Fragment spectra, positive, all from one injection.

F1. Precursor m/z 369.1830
83.0494|100 C5H7O+;129.1076|6;133.1011|6 C10H13+;175.0158|16 C6H8O4P+;257.0582|16 C11H14O5P+;
285.7021|6;305.7239|5;311.0284|6;313.1208|84 C15H22O5P+ loss of C4H8;328.0400|6
-> Best ion formula, uncertain: C19H30O5P+. RT 4.8 min.
Structure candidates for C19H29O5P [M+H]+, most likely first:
- 0.14 CC(C)(C)c1ccc(OP2(=O)OCC3(COC3)CO2)c(C(C)(C)C)c1 (in silico)
- 0.86 not listed

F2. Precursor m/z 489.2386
121.0285|100 C7H5O2+;160.0395|36;215.0704|10;444.1809|29
-> Best ion formula, uncertain: C22H43KO7P+. This ion alone may not settle the call. RT 4.9 min.

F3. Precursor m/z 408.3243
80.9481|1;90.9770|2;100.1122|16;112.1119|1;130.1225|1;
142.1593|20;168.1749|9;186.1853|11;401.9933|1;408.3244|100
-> Ranked ion formulas (unconfirmed): C21H47NO4P+ (score 0.89, explains 68%); C26H43NNaO+ (score 0.09, explains 68%). Under C21H47NO4P+: fragment formulas: 186.1853 C11H24NO+, 168.1749 C11H22N+, 142.1593 C9H20N+, 130.1225 C7H16NO+, 112.1119 C7H14N+, 100.1122 C6H14N+. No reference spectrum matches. RT 5.0 min.

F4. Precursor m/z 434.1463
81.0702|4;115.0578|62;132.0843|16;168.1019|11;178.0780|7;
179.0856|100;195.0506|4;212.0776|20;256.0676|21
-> Ranked ion formulas (unconfirmed): C22H28NO4S2+ (score 0.87, explains 93%). If right, neutral C22H27NO4S2, [M+H]+. Under C22H28NO4S2+: peaks explained: 256.0676 C8H18NO4S2+, 212.0776 C7H18NO2S2+, 179.0856 C14H11+, 168.1019 C9H14NO2+, 132.0843 C6H14NS+, 115.0578 C6H11S+. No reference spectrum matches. RT 5.0 min.

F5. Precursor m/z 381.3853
81.0703|11 C6H9+;84.0811|100 C5H10N+;123.1170|65 C9H15+;140.1436|4;242.2489|9 C15H32NO+;
308.2587|13;308.2957|20 C20H38NO+ loss of C4H11N;346.0106|5;364.3574|14 C24H46NO+ loss of NH3;381.3853|90 precursor
-> Best ion formula, uncertain: C24H49N2O+. RT 5.0 min.

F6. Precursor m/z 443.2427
83.0859|7 C6H11+;119.0855|29 C9H11+;121.0285|100 C7H5O2+;203.1062|5 C13H15O2+;215.0700|15 C13H11O3+;
221.1179|20 C13H17O3+;249.1113|15;267.1239|6 C14H19O5+;402.1467|82;443.2410|84 precursor
-> Best ion formula, uncertain: C26H35O6+. RT 5.1 min.

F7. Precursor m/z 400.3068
89.0600|35;93.0701|6 C7H9+;121.0650|54 C8H9O+;133.0861|15;165.0914|35 C10H13O2+;
183.1022|6 C10H15O3+;209.1173|7 C12H17O3+;271.1544|100 C14H23O5+ (piece *c1ccc(OCCOCCOCCOCCO)cc1);277.2166|5;383.2792|7 C22H39O5+ loss of NH3
-> Likely Triton X-45(n=4), CC(C)(C)CC(C)(C)c1ccc(OCCOCCOCCOCCO)cc1 (C22H38O5, [M+NH4]+). Class: Benzene and substituted derivatives. RT 5.1 min.
Structure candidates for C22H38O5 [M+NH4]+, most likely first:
- 0.79 Triton X-45(n=4), CC(C)(C)CC(C)(C)c1ccc(OCCOCCOCCOCCO)cc1
- 0.21 not listed

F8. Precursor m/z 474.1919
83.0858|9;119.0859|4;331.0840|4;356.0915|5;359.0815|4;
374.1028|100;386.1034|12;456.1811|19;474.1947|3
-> Precursor loses H2O to 456.1811. By mass alone: 83.0858 C6H11+. No confident formula. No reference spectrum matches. RT 5.1 min.

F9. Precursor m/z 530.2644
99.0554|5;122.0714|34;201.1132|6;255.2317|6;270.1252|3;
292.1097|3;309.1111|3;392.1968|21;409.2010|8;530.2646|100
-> By mass alone: 122.0714 C6H8N3+, 99.0554 C4H7N2O+. No confident formula. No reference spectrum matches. RT 5.1 min.

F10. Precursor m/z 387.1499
242.0974|6 C18H12N+;270.0919|49 C19H12NO+;271.0997|3;359.1559|3 C26H19N2+ loss of CO;368.1344|2;
369.1390|6 C27H17N2+ loss of H2O;370.1230|4 C27H16NO+ loss of NH3;372.1265|17 C26H16N2O+•;385.1346|7;387.1499|100 precursor
-> Best ion formula, uncertain: C27H19N2O+. RT 5.2 min.

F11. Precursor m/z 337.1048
80.9481|5;133.0649|20 C9H9O+;159.1175|6 C12H15+;184.9321|4;187.1119|5 C13H15O+;
243.8827|5;255.2810|5;296.8133|4;337.1034|100 precursor
-> Best ion formula, uncertain: C18H18NaO5+. RT 5.2 min.

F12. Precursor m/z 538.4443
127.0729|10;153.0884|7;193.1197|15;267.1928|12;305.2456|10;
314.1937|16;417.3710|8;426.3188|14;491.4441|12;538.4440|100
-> No confident formula. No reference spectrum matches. RT 5.2 min.

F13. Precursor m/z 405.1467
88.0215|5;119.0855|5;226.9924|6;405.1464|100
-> Best ion formula, uncertain: C26H22NaO3+. This ion alone may not settle the call. RT 5.3 min.

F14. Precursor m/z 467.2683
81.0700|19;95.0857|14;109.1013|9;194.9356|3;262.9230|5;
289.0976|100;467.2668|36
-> By mass alone: 109.1013 C8H13+, 95.0857 C7H11+, 81.0700 C6H9+. No confident formula. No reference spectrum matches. RT 5.4 min.

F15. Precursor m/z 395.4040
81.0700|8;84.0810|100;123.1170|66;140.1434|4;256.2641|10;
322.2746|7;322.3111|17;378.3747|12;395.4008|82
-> By mass alone: 123.1170 C9H15+, 84.0810 C5H10N+, 81.0700 C6H9+. No confident formula. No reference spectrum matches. RT 5.4 min.

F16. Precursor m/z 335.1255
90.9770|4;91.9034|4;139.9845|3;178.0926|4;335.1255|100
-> Best ion formula, uncertain: C19H20NaO4+. RT 5.4 min.

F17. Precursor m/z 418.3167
114.0550|12 C5H8NO2+;140.0705|3;186.0763|100 C8H12NO4+;242.1391|21;244.1546|4 C12H22NO4+;
260.1497|13 C12H22NO5+;326.2332|13;328.2499|5 C18H34NO4+ loss of C4H10O2;344.2445|4
-> Best ion formula, uncertain: C22H44NO6+. RT 5.4 min.
Structure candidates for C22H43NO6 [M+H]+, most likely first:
- 0.14 CCCCCCCCCCCCCCOC1OC(CO)C(O)C(O)C1NC(C)=O
- 0.86 not listed

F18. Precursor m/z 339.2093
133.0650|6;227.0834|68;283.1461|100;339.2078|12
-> Precursor loses C4H8 to 283.1461. Ranked ion formulas (unconfirmed): C20H32ClO2+ (score 0.09, explains 89%). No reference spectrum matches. RT 5.4 min.

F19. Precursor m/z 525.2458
233.0799|2;362.1160|2;412.1136|5;413.1219|2;436.1502|2;
440.6820|2;441.1913|2;451.1738|37 C24H28NaO7+ loss of C4H10O;469.1841|57 C24H30NaO8+ loss of C4H8;525.2461|100 precursor
-> Best ion formula, uncertain: C28H38NaO8+. RT 5.4 min.

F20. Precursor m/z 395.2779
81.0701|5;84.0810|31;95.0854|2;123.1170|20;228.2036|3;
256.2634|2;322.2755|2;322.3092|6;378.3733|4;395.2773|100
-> By mass alone: 123.1170 C9H15+, 95.0854 C7H11+, 84.0810 C5H10N+, 81.0701 C6H9+. No confident formula. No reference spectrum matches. RT 5.4 min.

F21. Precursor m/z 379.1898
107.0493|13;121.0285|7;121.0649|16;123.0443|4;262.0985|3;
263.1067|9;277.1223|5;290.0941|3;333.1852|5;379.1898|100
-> Precursor loses CH2O2 to 333.1852. Ranked ion formulas (unconfirmed): C24H27O4+ (score 0.72, explains 100%); C16H31N2O6S+ (score 0.16, explains 100%). Under C24H27O4+: main product ions: 333.1852 C23H25O2+, 277.1223 C19H17O2+, 263.1067 C18H15O2+, 123.0443 C7H7O2+, 121.0649 C8H9O+, 121.0285 C7H5O2+, 107.0493 C7H7O+. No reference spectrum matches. RT 5.5 min.

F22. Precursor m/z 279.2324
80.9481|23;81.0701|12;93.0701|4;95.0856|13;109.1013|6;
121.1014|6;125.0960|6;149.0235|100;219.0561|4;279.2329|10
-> The ion is C18H31O2+. Some main peaks are unassigned, so the spectrum may be mixed. RT 5.5 min.

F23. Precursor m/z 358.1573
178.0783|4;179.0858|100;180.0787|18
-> Ranked ion formulas (unconfirmed): C20H25NO3P+ (score 0.73, explains 70%); C21H25ClNO2+ (score 0.24, explains 70%). If right, neutral C20H24NO3P, [M+H]+. Under C20H25NO3P+: fragment formulas: 180.0787 C6H15NO3P+, 179.0858 C14H11+. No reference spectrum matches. RT 5.6 min.

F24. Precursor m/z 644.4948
85.1016|17 C6H13+;87.0444|4 C4H7O2+;89.0599|100 C4H9O2+;117.0912|8 C6H13O2+;133.0861|59 C6H13O3+;
177.1123|21 C8H17O4+;257.2486|7 C16H33O2+;301.2745|5 C18H37O3+;627.4694|7 C32H67O11+ loss of NH3;644.4935|7 precursor
-> [M+NH4]+ of C32H66O11; a weak lead is CCCCCCCCCCCCOCCOCCOCCOCCOCCOCCOCCOCCOCCOCCO or something close to it. RT 5.7 min.
Structure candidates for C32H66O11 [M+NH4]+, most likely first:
- 0.67 CCCCCCCCCCCCOCCOCCOCCOCCOCCOCCOCCOCCOCCOCCO
- 0.03 CC(C)CC(C)CC(CC(C)C)OCCOCCOCCOCCOCCOCCOCCOCCOCCOCCO
- 0.30 not listed

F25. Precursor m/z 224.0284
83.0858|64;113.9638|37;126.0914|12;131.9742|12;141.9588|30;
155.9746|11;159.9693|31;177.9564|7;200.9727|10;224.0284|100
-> Likely inorganic or metal-containing ion. RT 5.7 min.

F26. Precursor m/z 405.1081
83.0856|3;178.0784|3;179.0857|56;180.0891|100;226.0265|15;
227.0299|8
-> Ranked ion formulas (unconfirmed): C22H17N2O6+ (score 0.55, explains 92%). If right, neutral C22H16N2O6, [M+H]+. Under C22H17N2O6+: main product ions: 227.0299 C8H7N2O6+, 179.0857 C14H11+. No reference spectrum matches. RT 5.7 min.

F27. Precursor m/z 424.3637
85.1013|19 C6H13+;89.0599|100;90.9767|8;97.1012|4;133.0861|53;
177.1122|10;220.9351|8;239.1490|17 C10H23O6+;257.2477|5;407.3371|26 C22H47O6+ loss of NH3
-> [M+NH4]+ of C22H46O6; probably Laureth-5, CCCCCCCCCCCCOCCOCCOCCOCCOCCO or a near isomer. Class: Organooxygen compounds. RT 5.8 min.
Structure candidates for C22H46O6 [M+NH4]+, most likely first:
- 0.73 Laureth-5, CCCCCCCCCCCCOCCOCCOCCOCCOCCO
- 0.27 not listed

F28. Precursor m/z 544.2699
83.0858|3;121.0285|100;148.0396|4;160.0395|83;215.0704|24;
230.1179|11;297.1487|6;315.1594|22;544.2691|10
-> Ranked ion formulas (unconfirmed): C33H38NO6+ (score 0.77, explains 100%). Under C33H38NO6+: peaks explained: 315.1594 C19H23O4+, 297.1487 C19H21O3+, 230.1179 C14H16NO2+, 215.0704 C13H11O3+, 160.0395 C9H6NO2+, 121.0285 C7H5O2+. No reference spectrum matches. RT 5.8 min.

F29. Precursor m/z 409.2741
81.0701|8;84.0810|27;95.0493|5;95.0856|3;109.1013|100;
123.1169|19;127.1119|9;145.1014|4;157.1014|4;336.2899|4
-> By mass alone: 127.1119 C8H15O+, 123.1169 C9H15+, 109.1013 C8H13+, 95.0493 C6H7O+, 84.0810 C5H10N+, 81.0701 C6H9+. No confident formula. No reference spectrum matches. RT 5.9 min.

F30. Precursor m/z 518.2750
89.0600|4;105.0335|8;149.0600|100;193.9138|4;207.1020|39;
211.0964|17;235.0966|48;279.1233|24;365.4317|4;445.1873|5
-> Ranked ion formulas (unconfirmed): C28H40NO8+ (score 0.85, explains 88%). Under C28H40NO8+: fragments: 445.1873 C24H29O8+, 279.1233 C15H19O5+, 235.0966 C13H15O4+, 211.0964 C11H15O4+, 207.1020 C12H15O3+, 149.0600 C9H9O2+, 105.0335 C7H5O+. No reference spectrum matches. RT 5.9 min.

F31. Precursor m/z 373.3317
81.0701|49 C6H9+;83.0858|86 C6H11+;95.0856|55 C7H11+;97.1013|100 C7H13+;109.1013|34 C8H13+;
111.1169|49 C8H15+;121.1013|19 C9H13+;123.1169|22 C9H15+;125.1327|20 C9H17+;319.2998|27 C22H39O+ loss of 3 H2O
-> [M+H]+ of C22H44O4; a weak lead is 11,14-dihydroxydocosanoic acid, CCCCCCCCC(O)CCC(O)CCCCCCCCCC(=O)O or something close to it. Class: Fatty Acyls. RT 5.9 min.

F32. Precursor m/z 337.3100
81.0701|51 C6H9+;83.0858|100 C6H11+;93.0700|17 C7H9+;95.0857|56 C7H11+;97.1013|99 C7H13+;
109.1013|29 C8H13+;111.1170|55 C8H15+;123.1168|23 C9H15+;135.1175|19 C10H15+;147.1170|17 C11H15+
-> Tentatively the lipid FA 22:1;O (C22H42O3, [M+H-H2O]+). RT 6.0 min.

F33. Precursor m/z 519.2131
83.0858|8 C6H11+;356.0923|4 C22H14NO4+;374.1027|100 C22H16NO5+;386.1025|12 C23H16NO5+;456.1811|33 C28H26NO5+ loss of CH5NO2;
474.1920|9 C28H28NO6+ loss of CH3NO;502.1864|47 C29H28NO7+ loss of NH3
-> Best ion formula, uncertain: C29H31N2O7+. RT 6.0 min.

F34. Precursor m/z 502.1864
83.0857|8 C6H11+;331.0848|3;356.0917|5 C22H14NO4+;358.1067|4;359.0795|4;
374.1027|100 C22H16NO5+;386.1022|11 C23H16NO5+;456.1808|24 C28H26NO5+ loss of CH2O2;474.1932|3;502.1861|29 precursor
-> Best ion formula, uncertain: C29H28NO7+. RT 6.0 min.

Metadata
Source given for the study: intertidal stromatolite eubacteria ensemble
Instrument: Q Exactive
Preparation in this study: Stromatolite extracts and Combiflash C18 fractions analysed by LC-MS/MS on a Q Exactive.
Setting: intertidal pool
Title: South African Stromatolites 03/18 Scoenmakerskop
